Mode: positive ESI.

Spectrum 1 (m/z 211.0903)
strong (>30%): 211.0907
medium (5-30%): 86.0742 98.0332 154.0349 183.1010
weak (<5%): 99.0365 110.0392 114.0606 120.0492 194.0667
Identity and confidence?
By mass alone: 98.0332 C3H4N3O+. No formula scored well. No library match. RT 6.2 min.

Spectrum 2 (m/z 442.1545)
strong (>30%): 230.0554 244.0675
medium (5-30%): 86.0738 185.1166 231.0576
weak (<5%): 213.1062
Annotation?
Ion formula probably C20H25N3NaO7+. This ion alone may not settle the call. RT 6.2 min.
Fragment ions: 185.1166 = C10H17O3+ | 213.1062 = C6H17N2O6+ | 244.0675 = C10H11N3NaO3+

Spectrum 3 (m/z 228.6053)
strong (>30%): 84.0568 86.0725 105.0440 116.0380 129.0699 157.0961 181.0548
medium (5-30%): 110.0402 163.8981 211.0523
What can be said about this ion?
No formula scored well. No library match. RT 6.2 min.

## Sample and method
Organism listed for the study: Escherichia coli
Instrument: maXis 4G
Preparation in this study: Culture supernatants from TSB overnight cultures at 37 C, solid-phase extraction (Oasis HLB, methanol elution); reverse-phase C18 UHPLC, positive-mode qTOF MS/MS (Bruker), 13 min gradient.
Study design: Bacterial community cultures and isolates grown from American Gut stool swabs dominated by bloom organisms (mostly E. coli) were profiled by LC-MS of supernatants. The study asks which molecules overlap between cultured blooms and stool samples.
Medium: tryptic soy broth
Material: culture supernatant
Extract: solid-phase extraction, methanol eluate
Study: AMG Bloom Attack
